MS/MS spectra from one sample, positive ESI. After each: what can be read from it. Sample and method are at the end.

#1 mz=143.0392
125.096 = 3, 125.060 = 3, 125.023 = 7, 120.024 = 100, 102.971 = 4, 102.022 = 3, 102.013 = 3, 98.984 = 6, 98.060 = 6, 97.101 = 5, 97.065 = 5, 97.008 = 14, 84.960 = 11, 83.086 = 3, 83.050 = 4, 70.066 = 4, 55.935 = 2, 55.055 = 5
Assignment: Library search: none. No confident formula. Low-mass fragments fit 98.060 C5H8NO+. Eluted at 114 s.

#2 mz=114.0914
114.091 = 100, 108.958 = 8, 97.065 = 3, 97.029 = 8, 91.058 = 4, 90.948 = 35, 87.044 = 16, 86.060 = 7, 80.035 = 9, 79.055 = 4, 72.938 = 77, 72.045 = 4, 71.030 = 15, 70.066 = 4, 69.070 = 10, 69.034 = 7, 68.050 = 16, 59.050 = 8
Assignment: Ion C6H12NO+, likely [M+H]+ of C6H11NO; structure open. Eluted at 113 s.

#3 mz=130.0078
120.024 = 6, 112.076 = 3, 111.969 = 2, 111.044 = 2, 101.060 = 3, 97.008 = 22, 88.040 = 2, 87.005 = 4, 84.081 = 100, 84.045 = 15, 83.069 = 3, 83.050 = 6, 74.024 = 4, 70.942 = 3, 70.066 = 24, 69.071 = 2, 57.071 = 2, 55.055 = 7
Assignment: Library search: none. No confident formula. Eluted at 115 s.

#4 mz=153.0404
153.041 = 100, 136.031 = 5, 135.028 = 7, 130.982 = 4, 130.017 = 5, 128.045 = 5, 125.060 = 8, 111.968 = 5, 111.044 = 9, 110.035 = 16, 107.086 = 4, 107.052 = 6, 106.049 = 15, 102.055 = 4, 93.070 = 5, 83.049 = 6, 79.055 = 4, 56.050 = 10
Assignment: Ion C5H5N4O2+, likely [M+H]+ of C5H4N4O2; structure open. Eluted at 116 s.

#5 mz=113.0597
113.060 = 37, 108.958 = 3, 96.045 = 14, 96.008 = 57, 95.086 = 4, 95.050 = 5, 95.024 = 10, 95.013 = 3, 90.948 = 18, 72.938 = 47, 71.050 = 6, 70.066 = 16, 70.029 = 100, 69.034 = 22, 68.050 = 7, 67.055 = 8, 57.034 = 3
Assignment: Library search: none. No confident formula. Eluted at 119 s.

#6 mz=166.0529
166.052 = 20 "precursor", 149.060 = 3, 149.026 = 14 "C5H9O3S+ (NH3 lost)", 143.002 = 5, 142.967 = 2, 138.055 = 5, 131.049 = 3, 123.044 = 2, 121.065 = 2, 120.081 = 100, 108.045 = 8, 107.049 = 2, 102.055 = 15 "C4H8NO2+ (CH4OS lost)", 84.960 = 6, 75.027 = 20, 74.024 = 78 "C2H4NO2+ (C3H8OS lost)", 56.050 = 16 "C3H6N+"
Assignment: Tentative composition C5H12NO3S+. The call may need more than this one scan. (p = 0.80). Eluted at 117 s.

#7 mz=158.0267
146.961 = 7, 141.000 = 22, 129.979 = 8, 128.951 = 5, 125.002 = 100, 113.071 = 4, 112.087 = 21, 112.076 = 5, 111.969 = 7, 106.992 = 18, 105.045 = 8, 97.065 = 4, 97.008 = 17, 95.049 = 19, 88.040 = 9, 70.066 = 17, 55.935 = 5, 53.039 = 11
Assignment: Tentative composition C6H8NO2S+. Eluted at 117 s.

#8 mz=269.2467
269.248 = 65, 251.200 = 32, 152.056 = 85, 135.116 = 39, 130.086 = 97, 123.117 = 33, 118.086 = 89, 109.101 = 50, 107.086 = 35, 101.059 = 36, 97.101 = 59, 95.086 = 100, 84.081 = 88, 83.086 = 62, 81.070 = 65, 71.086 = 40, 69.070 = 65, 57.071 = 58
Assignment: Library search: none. No confident formula. Low-mass fragments fit 123.117 C9H15+, 109.101 C8H13+, 101.059 C5H9O2+, 97.101 C7H13+, 95.086 C7H11+, 83.086 C6H11+. Eluted at 118 s.

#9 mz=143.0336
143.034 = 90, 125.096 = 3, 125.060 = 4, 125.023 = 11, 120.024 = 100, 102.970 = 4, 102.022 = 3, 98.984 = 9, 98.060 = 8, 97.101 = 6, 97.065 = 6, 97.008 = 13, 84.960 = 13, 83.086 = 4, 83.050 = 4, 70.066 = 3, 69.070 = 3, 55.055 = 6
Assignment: Ion C6H7O4+, likely [M+H]+ of C6H6O4; structure open. Much of the strong signal is not assigned to this ion. Eluted at 117 s.

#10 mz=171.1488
171.149 = 100 "precursor", 153.091 = 5, 148.977 = 21, 148.018 = 26, 147.023 = 6, 144.966 = 7, 135.117 = 5, 130.017 = 5, 130.008 = 7, 112.076 = 5 "C6H10NO+ (C3H9N lost)", 107.086 = 5 "C8H11+ (CH8N2O lost)", 97.008 = 10, 89.071 = 47 "C3H9N2O+ (C6H10 lost)", 83.086 = 11 "C6H11+ (C3H8N2O lost)", 72.045 = 19 "C3H6NO+ (C6H13N lost)", 69.070 = 9 "C5H9+", 57.034 = 6 "C3H5O+", 55.055 = 5 "C4H7+"
Assignment: [M+H]+ of C9H18N2O; a weak lead is 3-Cyclohexyl-1,1-dimethylurea, CN(C)C(=O)NC1CCCCC1 or something close to it. (p = 0.55). Eluted at 113 s.
Structure candidates for C9H18N2O [M+H]+, most likely first: 0.23 3-Cyclohexyl-1,1-dimethylurea, CN(C)C(=O)NC1CCCCC1 | 0.77 something else

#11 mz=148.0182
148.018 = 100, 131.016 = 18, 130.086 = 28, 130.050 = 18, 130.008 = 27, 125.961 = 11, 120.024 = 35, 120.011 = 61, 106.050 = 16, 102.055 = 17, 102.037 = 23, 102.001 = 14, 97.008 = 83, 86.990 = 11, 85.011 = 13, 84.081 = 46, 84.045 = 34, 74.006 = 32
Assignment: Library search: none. No confident formula. Mass differences fit H2O to 130.008, CO to 120.024. Low-mass fragments fit 84.045 C4H6NO+. Eluted at 117 s.

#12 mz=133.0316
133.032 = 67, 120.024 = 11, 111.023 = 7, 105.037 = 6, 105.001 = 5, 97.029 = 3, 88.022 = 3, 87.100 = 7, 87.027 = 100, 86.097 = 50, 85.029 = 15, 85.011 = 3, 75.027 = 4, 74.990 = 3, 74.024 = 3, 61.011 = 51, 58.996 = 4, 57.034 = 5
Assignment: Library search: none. No confident formula. Mass differences fit CH2O2 to 87.027, CH4S to 85.029. Low-mass fragments fit 85.029 C4H5O2+. Eluted at 114 s.

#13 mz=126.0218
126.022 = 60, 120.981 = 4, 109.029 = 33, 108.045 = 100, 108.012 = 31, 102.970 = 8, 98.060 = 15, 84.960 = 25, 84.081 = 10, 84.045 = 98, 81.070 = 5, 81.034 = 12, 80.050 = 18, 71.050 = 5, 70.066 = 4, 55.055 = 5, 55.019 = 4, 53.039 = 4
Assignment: Tentative composition C2H8NO3S+. Much of the strong signal is not assigned to this ion. Eluted at 114 s.

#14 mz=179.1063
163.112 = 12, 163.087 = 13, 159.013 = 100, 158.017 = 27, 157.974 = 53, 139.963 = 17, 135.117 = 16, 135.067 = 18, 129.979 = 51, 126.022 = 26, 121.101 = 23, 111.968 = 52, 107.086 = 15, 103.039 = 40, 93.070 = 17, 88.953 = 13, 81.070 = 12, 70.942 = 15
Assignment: Ion C11H15O2+, likely [M+H]+ of C11H14O2; structure open. Much of the strong signal is not assigned to this ion. Eluted at 114 s.

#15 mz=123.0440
123.044 = 66 "precursor", 118.035 = 26, 112.040 = 4, 105.070 = 7, 105.003 = 4, 100.025 = 25, 96.045 = 14, 95.086 = 7, 95.049 = 100 "C6H7O+ (CO lost)", 88.023 = 8, 81.070 = 22, 81.045 = 9, 80.050 = 4, 79.055 = 12 "C6H7+ (CO2 lost)", 79.018 = 6 "C5H3O+ (C2H4O lost)", 68.050 = 3, 67.055 = 14 "C5H7+ (C2O2 lost)", 53.039 = 5 "C4H5+ (C3H2O2 lost)"
Assignment: Ion C7H7O2+, likely [M+H]+ of C7H6O2; structure open. (p = 0.77). Eluted at 117 s.

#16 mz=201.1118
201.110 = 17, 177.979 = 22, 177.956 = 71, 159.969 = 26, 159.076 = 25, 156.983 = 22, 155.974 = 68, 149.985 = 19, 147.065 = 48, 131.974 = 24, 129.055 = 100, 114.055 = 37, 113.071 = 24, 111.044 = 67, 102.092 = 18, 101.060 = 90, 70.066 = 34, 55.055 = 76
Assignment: The ion at 101.060 would be the monomer if this is a proton-bound dimer. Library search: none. No confident formula. Mass differences fit C6H10O4 to 55.055. Low-mass fragments fit 159.076 C6H11N2O3+, 147.065 C6H11O4+, 129.055 C6H9O3+, 111.044 C6H7O2+, 101.060 C5H9O2+. Eluted at 115 s.

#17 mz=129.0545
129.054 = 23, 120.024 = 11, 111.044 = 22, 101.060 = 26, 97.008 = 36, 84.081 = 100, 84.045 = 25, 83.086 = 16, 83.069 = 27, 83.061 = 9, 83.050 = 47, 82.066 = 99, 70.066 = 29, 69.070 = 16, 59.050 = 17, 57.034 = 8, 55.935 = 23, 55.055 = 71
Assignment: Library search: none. No confident formula. Mass differences fit H2O to 111.044, CO to 101.060, CH2O2 to 83.050, C2H2O3 to 55.055. Low-mass fragments fit 111.044 C6H7O2+, 101.060 C5H9O2+, 84.045 C4H6NO+, 83.061 C4H7N2+, 83.050 C5H7O+. Eluted at 117 s.

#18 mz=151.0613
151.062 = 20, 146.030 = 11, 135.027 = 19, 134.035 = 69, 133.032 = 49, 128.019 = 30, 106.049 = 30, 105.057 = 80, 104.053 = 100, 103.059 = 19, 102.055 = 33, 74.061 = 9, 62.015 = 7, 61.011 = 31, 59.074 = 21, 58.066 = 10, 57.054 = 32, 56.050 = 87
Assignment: Likely Methionine, CSCCC(N)C(=O)O (C5H11NO2S, [M+H]+). Class: Carboxylic acids and derivatives. The selected precursor is its M+1 isotope peak. (p = 0.86). Eluted at 116 s.

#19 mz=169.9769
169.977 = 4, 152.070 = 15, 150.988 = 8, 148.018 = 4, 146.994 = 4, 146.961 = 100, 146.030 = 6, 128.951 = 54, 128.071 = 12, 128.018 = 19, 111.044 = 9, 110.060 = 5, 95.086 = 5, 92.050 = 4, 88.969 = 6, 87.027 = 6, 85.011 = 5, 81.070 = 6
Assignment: Reads as iron adduct ion (FeC4H6N2O2+). (p = 0.73). Eluted at 118 s.

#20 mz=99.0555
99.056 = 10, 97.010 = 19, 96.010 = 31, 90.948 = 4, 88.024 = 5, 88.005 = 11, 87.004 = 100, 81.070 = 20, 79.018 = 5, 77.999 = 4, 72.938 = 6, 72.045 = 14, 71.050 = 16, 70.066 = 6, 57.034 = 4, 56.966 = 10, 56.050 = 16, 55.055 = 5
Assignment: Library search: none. No confident formula. Mass differences fit HCN to 72.045, HNCO to 56.050. Eluted at 119 s.

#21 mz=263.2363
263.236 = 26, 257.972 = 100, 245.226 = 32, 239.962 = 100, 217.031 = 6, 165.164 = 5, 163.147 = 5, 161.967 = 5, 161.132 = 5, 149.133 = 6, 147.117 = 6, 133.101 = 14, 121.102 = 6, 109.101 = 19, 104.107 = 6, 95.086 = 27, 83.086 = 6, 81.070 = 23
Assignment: Ion formula C18H31O+; adduct and structure open. Much of the strong signal is not assigned to this ion. Eluted at 119 s.

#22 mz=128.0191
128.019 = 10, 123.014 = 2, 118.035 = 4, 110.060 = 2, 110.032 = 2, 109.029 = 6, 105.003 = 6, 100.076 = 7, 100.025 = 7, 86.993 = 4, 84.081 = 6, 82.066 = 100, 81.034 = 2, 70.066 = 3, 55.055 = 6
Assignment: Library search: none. No confident formula. Eluted at 113 s.

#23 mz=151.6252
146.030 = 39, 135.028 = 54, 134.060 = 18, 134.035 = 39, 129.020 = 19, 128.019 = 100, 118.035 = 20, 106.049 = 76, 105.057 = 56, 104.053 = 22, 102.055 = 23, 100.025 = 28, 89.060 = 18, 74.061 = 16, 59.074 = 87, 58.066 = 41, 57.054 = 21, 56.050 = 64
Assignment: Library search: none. No confident formula. Eluted at 114 s.

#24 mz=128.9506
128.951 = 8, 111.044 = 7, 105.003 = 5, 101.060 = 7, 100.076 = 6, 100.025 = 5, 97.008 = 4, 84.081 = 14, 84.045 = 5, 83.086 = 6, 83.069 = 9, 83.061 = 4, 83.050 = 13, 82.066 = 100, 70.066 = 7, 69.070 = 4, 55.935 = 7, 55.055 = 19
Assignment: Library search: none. No confident formula. Eluted at 113 s.

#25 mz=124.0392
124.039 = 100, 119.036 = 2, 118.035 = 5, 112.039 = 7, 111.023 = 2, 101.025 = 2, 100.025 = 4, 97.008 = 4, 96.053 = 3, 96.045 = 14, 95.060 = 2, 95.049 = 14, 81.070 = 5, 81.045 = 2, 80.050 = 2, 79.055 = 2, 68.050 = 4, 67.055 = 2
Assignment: Tentative composition C6H6NO2+. Eluted at 113 s.

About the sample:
Species: Mus musculus
Run details: treatment: high-fat diet
Study: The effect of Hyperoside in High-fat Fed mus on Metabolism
